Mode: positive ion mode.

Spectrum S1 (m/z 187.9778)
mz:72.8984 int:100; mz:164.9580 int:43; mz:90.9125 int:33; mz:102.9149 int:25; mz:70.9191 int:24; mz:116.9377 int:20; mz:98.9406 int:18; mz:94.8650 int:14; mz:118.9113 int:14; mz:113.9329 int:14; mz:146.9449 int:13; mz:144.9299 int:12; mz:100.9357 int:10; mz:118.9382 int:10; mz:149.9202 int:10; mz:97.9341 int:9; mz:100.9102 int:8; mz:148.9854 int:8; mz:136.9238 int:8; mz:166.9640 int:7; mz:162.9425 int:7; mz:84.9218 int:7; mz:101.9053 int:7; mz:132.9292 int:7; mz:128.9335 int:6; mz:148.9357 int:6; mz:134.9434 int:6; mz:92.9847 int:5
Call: Likely inorganic or metal-containing ion. Eluted at 567 s.

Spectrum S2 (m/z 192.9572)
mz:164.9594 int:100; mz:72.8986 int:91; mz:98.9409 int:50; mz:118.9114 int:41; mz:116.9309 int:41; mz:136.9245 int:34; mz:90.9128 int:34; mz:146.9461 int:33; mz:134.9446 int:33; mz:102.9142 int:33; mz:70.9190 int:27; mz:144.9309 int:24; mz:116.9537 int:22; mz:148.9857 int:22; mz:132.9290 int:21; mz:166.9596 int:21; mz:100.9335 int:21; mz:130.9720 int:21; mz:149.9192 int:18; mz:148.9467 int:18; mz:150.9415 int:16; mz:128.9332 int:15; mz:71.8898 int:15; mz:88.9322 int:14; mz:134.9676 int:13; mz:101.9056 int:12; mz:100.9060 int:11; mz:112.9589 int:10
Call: Likely inorganic or metal-containing ion. Eluted at 568 s.

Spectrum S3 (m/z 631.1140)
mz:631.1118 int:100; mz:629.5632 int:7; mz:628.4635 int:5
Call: Likely inorganic or metal-containing ion. A better scan would help confirm this. Eluted at 494 s.

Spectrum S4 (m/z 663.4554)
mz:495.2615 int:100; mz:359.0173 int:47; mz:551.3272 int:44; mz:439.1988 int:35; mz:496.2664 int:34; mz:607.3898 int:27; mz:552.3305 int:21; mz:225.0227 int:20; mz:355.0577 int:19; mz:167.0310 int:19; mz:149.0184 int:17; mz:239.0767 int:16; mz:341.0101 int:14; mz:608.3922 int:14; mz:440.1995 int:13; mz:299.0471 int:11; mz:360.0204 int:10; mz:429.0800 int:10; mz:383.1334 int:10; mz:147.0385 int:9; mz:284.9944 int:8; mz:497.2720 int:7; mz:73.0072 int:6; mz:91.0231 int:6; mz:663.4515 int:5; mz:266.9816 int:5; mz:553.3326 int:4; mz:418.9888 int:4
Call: Ion formula C42H64O4P+; adduct and structure open. Some main peaks are unassigned, so the spectrum may be mixed. Eluted at 448 s.

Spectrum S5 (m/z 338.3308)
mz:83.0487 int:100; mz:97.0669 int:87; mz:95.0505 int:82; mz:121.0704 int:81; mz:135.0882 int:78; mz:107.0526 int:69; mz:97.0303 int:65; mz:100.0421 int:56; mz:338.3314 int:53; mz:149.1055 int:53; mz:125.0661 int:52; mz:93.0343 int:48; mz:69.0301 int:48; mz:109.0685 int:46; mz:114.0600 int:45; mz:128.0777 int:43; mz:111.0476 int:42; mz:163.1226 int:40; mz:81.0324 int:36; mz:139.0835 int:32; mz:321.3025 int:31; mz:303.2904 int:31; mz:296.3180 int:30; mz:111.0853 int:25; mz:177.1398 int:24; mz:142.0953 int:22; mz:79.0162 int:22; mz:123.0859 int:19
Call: Fragments with one fitting formula: 83.0487 C5H7O+. No formula scored well. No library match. Eluted at 409 s.

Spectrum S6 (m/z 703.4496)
mz:495.2626 int:100 C28H41NaO4P+; mz:607.3923 int:99 C38H56O4P+ loss of C4H9NaO; mz:551.3259 int:92 C32H49NaO4P+; mz:663.4538 int:63 C42H64O4P+ loss of HNaO; mz:439.1996 int:17 C24H33NaO4P+; mz:701.4122 int:10; mz:194.9818 int:10 C6H5NaO4P+; mz:552.3369 int:8; mz:496.2669 int:6; mz:355.0654 int:5; mz:509.4552 int:4; mz:608.3938 int:3
Call: Tentative composition C42H65NaO5P+. Eluted at 510 s.

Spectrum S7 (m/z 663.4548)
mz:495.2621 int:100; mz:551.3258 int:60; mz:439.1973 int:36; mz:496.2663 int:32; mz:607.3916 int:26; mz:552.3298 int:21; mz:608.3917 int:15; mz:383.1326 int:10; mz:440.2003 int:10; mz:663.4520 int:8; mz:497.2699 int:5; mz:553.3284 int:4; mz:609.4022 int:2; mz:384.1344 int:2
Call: Ion formula C42H64O4P+; adduct and structure open. A better scan would help confirm this. Eluted at 502 s.

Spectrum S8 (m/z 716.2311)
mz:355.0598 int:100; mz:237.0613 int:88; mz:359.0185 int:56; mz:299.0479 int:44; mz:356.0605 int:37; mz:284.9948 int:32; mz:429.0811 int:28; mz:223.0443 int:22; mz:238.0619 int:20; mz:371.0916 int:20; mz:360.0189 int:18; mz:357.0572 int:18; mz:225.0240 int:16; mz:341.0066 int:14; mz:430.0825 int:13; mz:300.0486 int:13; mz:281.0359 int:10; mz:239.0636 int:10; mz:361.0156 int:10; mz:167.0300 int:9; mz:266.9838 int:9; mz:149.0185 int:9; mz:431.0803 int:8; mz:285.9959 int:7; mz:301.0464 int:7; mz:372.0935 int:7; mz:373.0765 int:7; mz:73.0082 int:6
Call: Ranked ion formulas (unconfirmed): C33H38N3O15+ 0.11. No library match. Eluted at 452 s.

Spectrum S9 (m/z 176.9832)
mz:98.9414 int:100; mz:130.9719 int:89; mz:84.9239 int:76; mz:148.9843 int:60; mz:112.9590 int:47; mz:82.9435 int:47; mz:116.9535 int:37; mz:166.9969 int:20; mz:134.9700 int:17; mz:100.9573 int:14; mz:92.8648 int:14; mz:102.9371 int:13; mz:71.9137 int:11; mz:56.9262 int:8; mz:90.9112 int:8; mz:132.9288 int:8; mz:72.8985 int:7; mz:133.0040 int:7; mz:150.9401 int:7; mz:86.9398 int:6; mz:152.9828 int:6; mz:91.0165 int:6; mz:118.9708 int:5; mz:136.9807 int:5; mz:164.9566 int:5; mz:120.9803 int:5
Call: Likely inorganic or metal-containing ion. Eluted at 571 s.

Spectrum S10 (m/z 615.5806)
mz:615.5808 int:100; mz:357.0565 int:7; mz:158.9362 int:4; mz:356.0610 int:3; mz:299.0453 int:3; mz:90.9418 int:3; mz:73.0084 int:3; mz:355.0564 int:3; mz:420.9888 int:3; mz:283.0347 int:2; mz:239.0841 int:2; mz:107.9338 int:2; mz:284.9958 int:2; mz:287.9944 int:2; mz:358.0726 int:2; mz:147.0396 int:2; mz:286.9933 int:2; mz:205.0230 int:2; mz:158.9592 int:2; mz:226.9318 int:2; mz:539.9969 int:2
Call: Tentative composition C38H76N2NaO2+. A better scan would help confirm this. Eluted at 537 s.

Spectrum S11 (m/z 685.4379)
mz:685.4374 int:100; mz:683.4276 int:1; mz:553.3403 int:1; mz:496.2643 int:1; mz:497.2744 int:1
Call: Ion formula C42H63NaO4P+; adduct and structure open. Another ion of the same compound would help confirm this. Eluted at 495 s.

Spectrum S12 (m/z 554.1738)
mz:355.0598 int:100; mz:299.0481 int:87; mz:225.0237 int:76; mz:223.0444 int:75; mz:284.9953 int:57; mz:356.0583 int:35; mz:281.0359 int:26 C17H10ClO2+; mz:300.0480 int:25 C19H10NOS+; mz:224.0457 int:21; mz:357.0571 int:19; mz:266.9835 int:18; mz:285.9968 int:16; mz:301.0455 int:15 C17H14ClOS+; mz:371.0905 int:15 C18H16ClN4O3+; mz:73.0086 int:13; mz:207.0122 int:13; mz:226.0247 int:11; mz:286.9922 int:9 C15H8ClO2S+; mz:227.0186 int:8; mz:91.0220 int:7 C3H7OS+; mz:359.0191 int:7; mz:303.0061 int:6; mz:282.0371 int:6; mz:373.0822 int:6; mz:372.0882 int:5; mz:149.0175 int:5 C7H5N2S+; mz:267.9824 int:5 C11H7ClNO3S+; mz:360.0201 int:5 C16H11ClN3O3S+
Call: Tentative composition C26H29ClN7O3S+. Another ion of the same compound would help confirm this. Eluted at 375 s.

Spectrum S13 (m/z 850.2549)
mz:355.0600 int:100; mz:299.0479 int:36; mz:356.0600 int:36 C14H14NO10+; mz:359.0184 int:34; mz:371.0918 int:33 C23H15O5+; mz:429.0821 int:25 C21H17O10+; mz:223.0441 int:21 C7H11O8+; mz:357.0573 int:20; mz:284.9952 int:20; mz:372.0921 int:13 C15H18NO10+; mz:360.0196 int:11; mz:430.0824 int:10 C13H20NO15+; mz:300.0495 int:9; mz:445.1134 int:9 C22H21O10+; mz:281.0356 int:9 C5H13O13+; mz:225.0252 int:8; mz:297.0682 int:8; mz:341.0080 int:8; mz:373.0814 int:8; mz:361.0160 int:7; mz:167.0307 int:6; mz:149.0180 int:6; mz:431.0821 int:5 C17H19O13+; mz:239.0778 int:5; mz:446.1148 int:5 C14H24NO15+; mz:415.0304 int:5 C19H11O11+; mz:285.9962 int:5; mz:301.0459 int:5
Call: Tentative composition C42H44NO18+. Another ion of the same compound would help confirm this. Eluted at 451 s.

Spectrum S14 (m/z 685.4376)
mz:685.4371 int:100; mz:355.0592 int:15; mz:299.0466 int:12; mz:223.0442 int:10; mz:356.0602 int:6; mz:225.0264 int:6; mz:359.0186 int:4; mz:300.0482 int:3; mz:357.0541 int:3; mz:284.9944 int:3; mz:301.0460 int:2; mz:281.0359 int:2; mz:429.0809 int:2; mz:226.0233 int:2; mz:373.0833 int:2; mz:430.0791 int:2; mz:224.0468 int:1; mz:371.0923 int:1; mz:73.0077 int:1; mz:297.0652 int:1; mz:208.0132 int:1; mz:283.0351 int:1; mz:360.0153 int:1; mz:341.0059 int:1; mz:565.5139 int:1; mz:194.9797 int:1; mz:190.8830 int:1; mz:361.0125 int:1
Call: Tentative composition C37H67O7P2+. A better scan would help confirm this. Eluted at 444 s.

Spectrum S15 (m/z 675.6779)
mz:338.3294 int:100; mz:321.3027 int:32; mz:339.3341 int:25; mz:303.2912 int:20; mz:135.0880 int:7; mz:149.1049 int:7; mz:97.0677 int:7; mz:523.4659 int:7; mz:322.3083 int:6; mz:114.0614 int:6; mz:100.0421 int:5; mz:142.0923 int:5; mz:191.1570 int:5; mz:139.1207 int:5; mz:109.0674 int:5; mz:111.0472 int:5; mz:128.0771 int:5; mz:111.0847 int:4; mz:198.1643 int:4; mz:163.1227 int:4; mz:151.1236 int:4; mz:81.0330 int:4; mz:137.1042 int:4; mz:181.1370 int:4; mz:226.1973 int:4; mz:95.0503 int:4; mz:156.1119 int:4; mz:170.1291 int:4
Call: Ranked ion formulas (unconfirmed): C44H87N2O2+ 0.12. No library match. Eluted at 407 s.

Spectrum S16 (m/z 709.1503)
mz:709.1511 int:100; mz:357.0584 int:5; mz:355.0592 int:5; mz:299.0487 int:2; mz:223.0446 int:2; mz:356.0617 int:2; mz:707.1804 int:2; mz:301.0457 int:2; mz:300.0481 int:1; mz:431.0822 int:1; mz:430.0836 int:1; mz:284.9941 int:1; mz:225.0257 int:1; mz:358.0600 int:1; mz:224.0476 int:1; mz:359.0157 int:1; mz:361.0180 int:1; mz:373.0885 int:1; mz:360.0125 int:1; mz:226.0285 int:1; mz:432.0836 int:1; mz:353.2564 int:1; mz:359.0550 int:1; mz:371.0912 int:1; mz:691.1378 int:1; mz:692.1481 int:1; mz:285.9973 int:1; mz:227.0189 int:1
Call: Mass differences fit H2O to 691.1378. Ranked ion formulas (unconfirmed): C31H30N2NaO16+ 0.17. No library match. Eluted at 382 s.

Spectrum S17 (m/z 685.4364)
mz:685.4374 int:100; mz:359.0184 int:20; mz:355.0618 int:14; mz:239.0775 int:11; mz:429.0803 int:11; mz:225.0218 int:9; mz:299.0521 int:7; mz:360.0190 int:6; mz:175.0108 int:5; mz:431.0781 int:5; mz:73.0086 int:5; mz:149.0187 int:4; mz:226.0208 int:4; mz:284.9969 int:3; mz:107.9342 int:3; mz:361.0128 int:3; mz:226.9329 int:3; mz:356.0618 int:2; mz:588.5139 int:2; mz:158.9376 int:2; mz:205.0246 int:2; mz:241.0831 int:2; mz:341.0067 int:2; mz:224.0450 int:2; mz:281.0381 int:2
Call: Tentative composition C42H63NaO4P+. Another ion of the same compound would help confirm this. Eluted at 541 s.

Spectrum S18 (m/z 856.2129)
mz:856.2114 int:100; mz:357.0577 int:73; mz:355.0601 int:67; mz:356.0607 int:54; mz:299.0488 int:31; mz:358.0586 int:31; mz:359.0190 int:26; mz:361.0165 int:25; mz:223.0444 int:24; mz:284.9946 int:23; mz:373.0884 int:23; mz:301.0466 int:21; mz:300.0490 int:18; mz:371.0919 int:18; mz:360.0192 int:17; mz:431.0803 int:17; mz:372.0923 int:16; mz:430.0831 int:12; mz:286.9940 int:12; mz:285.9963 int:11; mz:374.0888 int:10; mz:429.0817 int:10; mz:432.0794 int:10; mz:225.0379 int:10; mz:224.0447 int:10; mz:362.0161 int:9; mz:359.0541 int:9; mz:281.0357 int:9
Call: Tentative composition C42H40NaO18+. The selected precursor is its M+1 isotope peak. Eluted at 453 s.

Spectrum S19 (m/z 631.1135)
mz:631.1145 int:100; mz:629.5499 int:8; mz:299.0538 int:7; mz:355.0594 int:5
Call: Likely inorganic or metal-containing ion. A better scan would help confirm this. Eluted at 490 s.

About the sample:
Instrument: impact HD
Study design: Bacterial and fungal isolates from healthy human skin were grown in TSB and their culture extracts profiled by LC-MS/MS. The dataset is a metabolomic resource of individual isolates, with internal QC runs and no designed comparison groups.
Run type: pooled QC
Dataset: Human Skin Microbiome Isolates
Repository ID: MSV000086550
